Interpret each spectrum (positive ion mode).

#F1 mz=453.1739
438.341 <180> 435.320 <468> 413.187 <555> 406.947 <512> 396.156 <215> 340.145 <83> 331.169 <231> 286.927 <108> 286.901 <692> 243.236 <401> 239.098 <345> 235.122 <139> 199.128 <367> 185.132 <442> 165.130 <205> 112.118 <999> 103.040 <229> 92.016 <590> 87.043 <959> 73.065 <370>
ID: Low-mass fragments fit 87.043 C4H7O2+, 73.065 C4H9O+. tR 59 s.

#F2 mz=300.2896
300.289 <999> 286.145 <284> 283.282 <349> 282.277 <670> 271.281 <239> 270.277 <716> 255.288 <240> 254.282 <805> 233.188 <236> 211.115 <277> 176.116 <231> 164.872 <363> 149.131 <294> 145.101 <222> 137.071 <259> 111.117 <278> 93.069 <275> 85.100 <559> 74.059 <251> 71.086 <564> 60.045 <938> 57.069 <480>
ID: Ion formula C18H38NO2+; adduct and structure open. tR 105 s.

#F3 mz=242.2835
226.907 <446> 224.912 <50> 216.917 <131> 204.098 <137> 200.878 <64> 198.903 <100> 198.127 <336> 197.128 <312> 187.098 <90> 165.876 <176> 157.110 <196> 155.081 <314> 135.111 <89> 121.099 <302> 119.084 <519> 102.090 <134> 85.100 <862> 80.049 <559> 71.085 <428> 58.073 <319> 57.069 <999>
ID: Ion formula C16H36N+; adduct and structure open. Much of the strong signal is not assigned to this ion. tR 127 s.

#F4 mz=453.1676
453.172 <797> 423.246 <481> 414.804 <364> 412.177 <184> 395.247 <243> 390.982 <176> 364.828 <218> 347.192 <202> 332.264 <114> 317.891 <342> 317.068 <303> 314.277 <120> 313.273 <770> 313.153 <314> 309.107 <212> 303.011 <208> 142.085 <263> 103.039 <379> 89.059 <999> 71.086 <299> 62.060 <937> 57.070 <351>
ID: Low-mass fragments fit 103.039 C4H7O3+, 71.086 C5H11+, 62.060 C2H8NO+, 57.070 C4H9+. tR 137 s.

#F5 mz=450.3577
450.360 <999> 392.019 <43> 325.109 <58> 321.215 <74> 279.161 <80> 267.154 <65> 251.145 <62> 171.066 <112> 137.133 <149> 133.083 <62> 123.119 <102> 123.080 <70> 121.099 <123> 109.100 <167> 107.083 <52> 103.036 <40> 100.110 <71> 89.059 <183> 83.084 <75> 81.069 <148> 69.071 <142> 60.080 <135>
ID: Ion formula probably C27H48NO4+. tR 144 s.

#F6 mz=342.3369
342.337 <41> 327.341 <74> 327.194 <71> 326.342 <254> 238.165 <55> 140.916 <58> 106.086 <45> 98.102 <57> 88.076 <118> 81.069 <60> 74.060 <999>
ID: Ion formula probably C21H44NO2+. tR 210 s.
Peak formulas, by exact mass: m/z 342.337 precursor; m/z 106.086 C4H12NO2+; m/z 88.076 C4H10NO+; m/z 74.060 C3H8NO+

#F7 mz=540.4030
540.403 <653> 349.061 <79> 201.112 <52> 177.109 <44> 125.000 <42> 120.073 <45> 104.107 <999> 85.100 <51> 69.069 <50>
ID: Ion formula probably C27H59NO7P+. This ion alone may not settle the call. tR 253 s.
Peak formulas, by exact mass: m/z 540.403 precursor; m/z 201.112 C10H17O4+; m/z 125.000 C2H6O4P+; m/z 104.107 C5H14NO+; m/z 85.100 C6H13+; m/z 69.069 C5H9+

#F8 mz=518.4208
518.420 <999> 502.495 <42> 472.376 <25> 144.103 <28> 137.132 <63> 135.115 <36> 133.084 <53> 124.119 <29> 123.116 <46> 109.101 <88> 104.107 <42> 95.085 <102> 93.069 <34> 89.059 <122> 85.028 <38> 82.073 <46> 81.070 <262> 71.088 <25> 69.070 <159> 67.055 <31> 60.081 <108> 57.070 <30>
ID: Ion formula probably C32H56NO4+. tR 296 s.
Peak formulas, by exact mass: m/z 518.420 precursor; m/z 472.376 C30H50NO3+; m/z 137.132 C10H17+; m/z 123.116 C9H15+; m/z 109.101 C8H13+; m/z 104.107 C5H14NO+; m/z 95.085 C7H11+; m/z 93.069 C7H9+; m/z 85.028 C4H5O2+; m/z 81.070 C6H9+; m/z 69.070 C5H9+; m/z 67.055 C5H7+; m/z 60.081 C3H10N+; m/z 57.070 C4H9+

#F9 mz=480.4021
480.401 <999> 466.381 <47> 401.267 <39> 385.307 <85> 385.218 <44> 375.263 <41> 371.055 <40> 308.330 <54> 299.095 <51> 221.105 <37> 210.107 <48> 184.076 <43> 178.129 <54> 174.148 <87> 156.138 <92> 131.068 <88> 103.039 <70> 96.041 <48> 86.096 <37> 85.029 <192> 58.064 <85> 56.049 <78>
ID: Low-mass fragments fit 103.039 C4H7O3+, 86.096 C5H12N+, 85.029 C4H5O2+, 58.064 C3H8N+, 56.049 C3H6N+. tR 312 s.

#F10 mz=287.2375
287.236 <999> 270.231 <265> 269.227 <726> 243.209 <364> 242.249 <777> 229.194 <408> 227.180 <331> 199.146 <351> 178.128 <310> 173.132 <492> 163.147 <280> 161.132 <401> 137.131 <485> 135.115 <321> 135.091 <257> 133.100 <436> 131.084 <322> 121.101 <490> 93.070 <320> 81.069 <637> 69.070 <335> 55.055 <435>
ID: Ion formula C20H31O+; adduct and structure open. tR 316 s.
Peak formulas, by exact mass: m/z 287.236 precursor; m/z 269.227 C20H29+; m/z 227.180 C17H23+; m/z 173.132 C13H17+; m/z 163.147 C12H19+; m/z 161.132 C12H17+; m/z 137.131 C10H17+; m/z 121.101 C9H13+; m/z 93.070 C7H9+; m/z 81.069 C6H9+; m/z 69.070 C5H9+; m/z 55.055 C4H7+

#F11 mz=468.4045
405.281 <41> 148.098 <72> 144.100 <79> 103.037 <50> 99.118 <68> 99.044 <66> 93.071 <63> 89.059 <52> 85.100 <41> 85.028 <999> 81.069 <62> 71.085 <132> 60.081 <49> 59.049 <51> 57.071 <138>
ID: Ranked ion formulas (unconfirmed): C28H54NO4+ (49% of fragment height). The first would be C28H53NO4 as [M+H]+. Under C28H54NO4+: main product ions: 99.044 C5H7O2+, 85.100 C6H13+, 85.028 C4H5O2+, 81.069 C6H9+, 71.085 C5H11+, 60.081 C3H10N+, 59.049 C3H7O+. tR 328 s.

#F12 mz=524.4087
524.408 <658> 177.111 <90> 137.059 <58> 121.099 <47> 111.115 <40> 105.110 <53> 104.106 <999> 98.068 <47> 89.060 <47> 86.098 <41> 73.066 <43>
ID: Ion formula C27H59NO6P+; adduct and structure open. This scan alone may not settle the call. tR 333 s.
Peak formulas, by exact mass: m/z 524.408 precursor; m/z 137.059 C8H9O2+; m/z 104.106 C5H14NO+; m/z 73.066 C4H9O+

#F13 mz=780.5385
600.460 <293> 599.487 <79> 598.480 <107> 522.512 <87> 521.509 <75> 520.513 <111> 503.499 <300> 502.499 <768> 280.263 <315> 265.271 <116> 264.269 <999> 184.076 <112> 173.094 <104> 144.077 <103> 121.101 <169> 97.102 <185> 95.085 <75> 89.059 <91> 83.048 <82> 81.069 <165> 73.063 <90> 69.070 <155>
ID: Tentatively the lipid PI-Cer 34:1;O2 (C40H78NO11P, [M+H]+). tR 339 s.
Peak formulas, by exact mass: m/z 599.487 C35H67O7+; m/z 521.509 C38H65+; m/z 502.499 C34H64NO+; m/z 280.263 C18H34NO+; m/z 264.269 C18H34N+; m/z 121.101 C9H13+; m/z 97.102 C7H13+; m/z 95.085 C7H11+; m/z 81.069 C6H9+; m/z 69.070 C5H9+

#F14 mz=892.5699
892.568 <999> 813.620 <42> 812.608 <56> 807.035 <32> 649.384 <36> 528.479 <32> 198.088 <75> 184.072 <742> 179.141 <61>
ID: Ion formula probably C49H83NO11P+. Class: Glycerophospholipids. tR 390 s.
Peak formulas, by exact mass: m/z 892.568 precursor; m/z 649.384 C36H58O8P+; m/z 528.479 C35H62NO2+; m/z 198.088 C6H17NO4P+

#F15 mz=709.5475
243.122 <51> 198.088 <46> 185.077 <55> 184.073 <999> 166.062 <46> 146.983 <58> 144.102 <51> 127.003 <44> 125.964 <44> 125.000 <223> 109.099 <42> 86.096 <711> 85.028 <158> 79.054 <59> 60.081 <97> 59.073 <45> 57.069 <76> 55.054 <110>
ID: Probably PC 29:0, C37H74NO8P, as [M+NH4]+. tR 394 s.
Peak formulas, by exact mass: m/z 243.122 C12H19O5+; m/z 198.088 C6H17NO4P+; m/z 166.062 C5H13NO3P+; m/z 144.102 C7H14NO2+; m/z 125.000 C2H6O4P+; m/z 86.096 C5H12N+; m/z 85.028 C4H5O2+; m/z 79.054 C6H7+; m/z 60.081 C3H10N+; m/z 57.069 C4H9+; m/z 55.054 C4H7+

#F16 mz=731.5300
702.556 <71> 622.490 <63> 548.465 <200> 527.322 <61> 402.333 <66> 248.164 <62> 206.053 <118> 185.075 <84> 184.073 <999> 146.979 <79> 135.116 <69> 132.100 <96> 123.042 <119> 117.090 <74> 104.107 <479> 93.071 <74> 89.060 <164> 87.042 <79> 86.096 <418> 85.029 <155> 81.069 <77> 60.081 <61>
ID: Ion formula probably C37H77N2NaO8P+. This ion alone may not settle the call. tR 395 s.
Peak formulas, by exact mass: m/z 248.164 C15H22NO2+; m/z 123.042 C5H8NaO2+; m/z 104.107 C5H14NO+; m/z 86.096 C5H12N+; m/z 85.029 C4H5O2+; m/z 81.069 C6H9+; m/z 60.081 C3H10N+

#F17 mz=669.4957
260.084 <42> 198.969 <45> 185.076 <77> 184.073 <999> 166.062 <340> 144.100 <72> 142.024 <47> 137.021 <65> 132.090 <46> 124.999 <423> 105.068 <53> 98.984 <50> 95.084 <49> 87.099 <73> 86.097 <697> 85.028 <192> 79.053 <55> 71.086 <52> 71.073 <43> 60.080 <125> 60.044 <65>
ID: Probably SM 32:4;O2, C37H69N2O6P, as [M+H]+. tR 397 s.
Peak formulas, by exact mass: m/z 166.062 C5H13NO3P+; m/z 124.999 C2H6O4P+; m/z 98.984 H4O4P+; m/z 86.097 C5H12N+; m/z 85.028 C4H5O2+; m/z 79.053 C6H7+; m/z 71.086 C5H11+; m/z 60.080 C3H10N+; m/z 60.044 C2H6NO+

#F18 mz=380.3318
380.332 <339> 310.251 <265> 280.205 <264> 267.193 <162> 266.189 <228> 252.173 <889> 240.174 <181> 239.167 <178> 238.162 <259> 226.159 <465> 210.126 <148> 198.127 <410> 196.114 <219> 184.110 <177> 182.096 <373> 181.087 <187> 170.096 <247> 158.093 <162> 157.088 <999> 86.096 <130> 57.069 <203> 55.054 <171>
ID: Ranked ion formulas (unconfirmed): C27H42N+ (62% of fragment height). Under C27H42N+: main product ions: 280.205 C20H26N+, 266.189 C19H24N+, 252.173 C18H22N+, 240.174 C17H22N+, 226.159 C16H20N+, 198.127 C14H16N+, 182.096 C13H12N+, 170.096 C12H12N+, 86.096 C5H12N+, 57.069 C4H9+, 55.054 C4H7+. tR 399 s.

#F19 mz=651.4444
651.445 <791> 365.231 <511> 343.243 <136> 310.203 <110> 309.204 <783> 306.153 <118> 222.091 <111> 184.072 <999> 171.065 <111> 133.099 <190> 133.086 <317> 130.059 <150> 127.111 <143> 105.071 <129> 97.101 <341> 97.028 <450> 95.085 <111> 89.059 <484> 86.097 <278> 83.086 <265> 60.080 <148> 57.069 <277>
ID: Low-mass fragments fit 97.101 C7H13+, 95.085 C7H11+, 89.059 C4H9O2+, 86.097 C5H12N+, 60.080 C3H10N+, 57.069 C4H9+. Commonly read as 89.059 (polyethylene glycol unit), though other structures fit. tR 403 s.

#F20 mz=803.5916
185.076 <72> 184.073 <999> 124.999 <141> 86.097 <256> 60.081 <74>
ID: Low-mass fragments fit 86.097 C5H12N+, 60.081 C3H10N+. tR 406 s.

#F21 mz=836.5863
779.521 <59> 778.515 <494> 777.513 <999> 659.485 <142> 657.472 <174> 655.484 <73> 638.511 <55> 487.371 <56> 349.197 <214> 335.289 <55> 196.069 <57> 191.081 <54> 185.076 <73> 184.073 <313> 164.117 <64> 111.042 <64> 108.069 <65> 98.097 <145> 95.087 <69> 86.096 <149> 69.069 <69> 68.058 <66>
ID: Precursor loses C3H9N to 777.513. Low-mass fragments fit 98.097 C6H12N+, 86.096 C5H12N+, 69.069 C5H9+. tR 407 s.

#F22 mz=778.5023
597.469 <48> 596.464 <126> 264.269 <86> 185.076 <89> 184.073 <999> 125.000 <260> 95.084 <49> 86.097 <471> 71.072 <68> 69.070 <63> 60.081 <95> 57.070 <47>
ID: Low-mass fragments fit 86.097 C5H12N+, 69.070 C5H9+, 60.081 C3H10N+. tR 431 s.

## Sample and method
Organism: Tunicata
Instrument: 6545 Q-TOF LC/MS
Preparation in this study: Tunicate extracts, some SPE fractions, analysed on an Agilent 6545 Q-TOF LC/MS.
Method: Agilent 6545 Q-TOF LC/MS
Material: tunicate
Project: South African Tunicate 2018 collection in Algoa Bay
